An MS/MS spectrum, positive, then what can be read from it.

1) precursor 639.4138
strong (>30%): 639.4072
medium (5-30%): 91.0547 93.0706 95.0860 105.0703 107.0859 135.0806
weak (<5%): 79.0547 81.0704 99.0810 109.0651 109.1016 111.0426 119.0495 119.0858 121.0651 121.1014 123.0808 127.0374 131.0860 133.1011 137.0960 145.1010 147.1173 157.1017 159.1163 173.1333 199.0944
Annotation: By mass alone: 173.1333 C13H17+, 157.1017 C12H13+, 147.1173 C11H15+, 145.1010 C11H13+, 135.0806 C9H11O+, 133.1011 C10H13+, 131.0860 C10H11+, 123.0808 C8H11O+, 121.1014 C9H13+, 121.0651 C8H9O+, 119.0858 C9H11+, 109.1016 C8H13+, 109.0651 C7H9O+, 107.0859 C8H11+, 105.0703 C8H9+, 99.0810 C6H11O+, 95.0860 C7H11+, 93.0706 C7H9+, 91.0547 C7H7+, 81.0704 C6H9+, 79.0547 C6H7+. Often a marker: 91.0547 (benzyl or tropylium); isomers are possible. Retention time: 12.7 min.

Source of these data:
Source given for the study: Streptomyces
Acquired on: Q Exactive
Study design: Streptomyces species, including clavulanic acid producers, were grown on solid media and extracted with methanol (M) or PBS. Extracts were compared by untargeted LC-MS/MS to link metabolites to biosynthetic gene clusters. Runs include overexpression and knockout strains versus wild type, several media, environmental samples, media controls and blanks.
Extract: methanol
Study: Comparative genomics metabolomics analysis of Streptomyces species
